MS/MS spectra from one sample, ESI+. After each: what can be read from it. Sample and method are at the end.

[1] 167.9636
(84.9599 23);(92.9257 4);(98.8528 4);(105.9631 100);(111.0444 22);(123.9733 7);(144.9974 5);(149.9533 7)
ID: Likely inorganic or metal-containing ion. Observed at 0.3 min.

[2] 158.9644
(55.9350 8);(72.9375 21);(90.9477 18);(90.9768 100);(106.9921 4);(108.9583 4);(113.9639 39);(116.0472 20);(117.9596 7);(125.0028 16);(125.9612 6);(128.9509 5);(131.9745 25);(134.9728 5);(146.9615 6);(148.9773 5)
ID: Likely inorganic or metal-containing ion. Observed at 0.3 min.

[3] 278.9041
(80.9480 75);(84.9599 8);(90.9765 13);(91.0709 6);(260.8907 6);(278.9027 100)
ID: Likely inorganic or metal-containing ion. Observed at 0.3 min.

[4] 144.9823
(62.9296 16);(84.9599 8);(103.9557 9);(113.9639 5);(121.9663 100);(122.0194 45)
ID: Likely inorganic or metal-containing ion. Observed at 0.3 min.

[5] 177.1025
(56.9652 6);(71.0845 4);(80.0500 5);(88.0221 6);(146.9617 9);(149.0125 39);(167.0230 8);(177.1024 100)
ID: Ion formula probably C10H13N2O+. Observed at 0.4 min.

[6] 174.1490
(56.9655 6);(84.9601 14);(86.0965 5) = C5H12N+ (loss of C4H8O2);(92.9005 4);(114.1279 100) = C7H16N+ (loss of C2H4O2);(119.0019 14);(151.9376 24);(165.0071 7);(174.1493 87) = precursor
ID: Ion C9H20NO2+, likely [M+H]+ of C9H19NO2; structure open. Class: Carboxylic acids and derivatives. A better scan would help confirm this. Observed at 0.4 min.
Candidates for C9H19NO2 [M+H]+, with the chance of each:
Imagabalin, CCCC(C)CC(N)CC(=O)O 0.13
not listed 0.87

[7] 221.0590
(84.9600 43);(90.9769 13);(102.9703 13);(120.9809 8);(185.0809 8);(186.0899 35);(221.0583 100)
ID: Ion formula probably C10H10ClN4+. This spectrum alone may not be enough to confirm it. Observed at 0.9 min.

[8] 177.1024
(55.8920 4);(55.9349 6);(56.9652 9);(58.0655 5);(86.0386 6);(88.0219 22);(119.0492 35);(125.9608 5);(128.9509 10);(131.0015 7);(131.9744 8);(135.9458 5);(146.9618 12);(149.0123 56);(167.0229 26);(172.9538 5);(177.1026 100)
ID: Precursor loses C3H9NO2 to 86.0386. Observed at 1.4 min.

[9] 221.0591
(84.9598 5);(108.0683 4) = C6H8N2+•;(185.0824 15) = C10H9N4+ (loss of HCl);(186.0902 39) = C10H10N4+•;(221.0591 100) = precursor
ID: Ion C10H10ClN4+, likely [M+H]+ of C10H9ClN4; structure open. Observed at 2.9 min.
Candidates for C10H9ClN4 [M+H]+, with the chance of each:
4-N-(6-chloropyridazin-3-yl)benzene-1,4-diamine, Nc1ccc(Nc2ccc(Cl)nn2)cc1 0.22
Nc1ccc(Nc2nccc(Cl)n2)cc1 (in silico) 0.03
not listed 0.75

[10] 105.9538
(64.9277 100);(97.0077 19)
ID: Likely inorganic or metal-containing ion. A better scan would help confirm this. Observed at 4.0 min.

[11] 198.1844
(74.0968 100) = C4H12N+ (loss of C8H12O);(83.0857 6) = C6H11+ (loss of C6H13NO);(91.0542 12) = C7H7+ (loss of C5H17NO);(100.0758 24) = C5H10NO+ (loss of C7H14);(106.9923 5);(115.9633 6);(125.0026 9);(128.9513 23);(135.9456 7);(146.9617 9);(148.9634 5);(148.9764 7);(158.9611 5);(176.9819 8)
ID: Ion C12H24NO+, likely [M+H]+ of C12H23NO; structure open. Observed at 4.3 min.

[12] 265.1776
(66.0965 5);(96.8595 6);(105.0697 11) = C8H9+ (loss of C6H17NaO3);(177.1696 7);(207.1354 87) = C11H20NaO2+ (loss of C3H6O);(233.1342 10);(265.1779 100) = precursor
ID: Ion formula probably C14H26NaO3+. Observed at 4.3 min.

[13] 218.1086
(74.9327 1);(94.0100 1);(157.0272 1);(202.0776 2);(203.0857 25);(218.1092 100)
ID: Formula candidates: C12H13FN3+ (score 0.35, explains 60%). Observed at 4.4 min.

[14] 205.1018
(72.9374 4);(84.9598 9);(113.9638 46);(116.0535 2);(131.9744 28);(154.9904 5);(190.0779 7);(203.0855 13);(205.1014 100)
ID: Ion formula C16H13+; adduct and structure open. May be an in-source fragment. Observed at 4.4 min.

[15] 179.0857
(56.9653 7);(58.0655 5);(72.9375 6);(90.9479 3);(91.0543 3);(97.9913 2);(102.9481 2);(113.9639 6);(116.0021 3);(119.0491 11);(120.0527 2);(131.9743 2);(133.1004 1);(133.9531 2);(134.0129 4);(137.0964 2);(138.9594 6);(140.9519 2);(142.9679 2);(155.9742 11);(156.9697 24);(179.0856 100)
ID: No confident match or formula. Observed at 4.4 min.

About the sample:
Instrument: Q Exactive
Material: bile acid standard mix
Method: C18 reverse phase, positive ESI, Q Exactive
Run type: standard
Project: ONR Primary Bile acids
Repository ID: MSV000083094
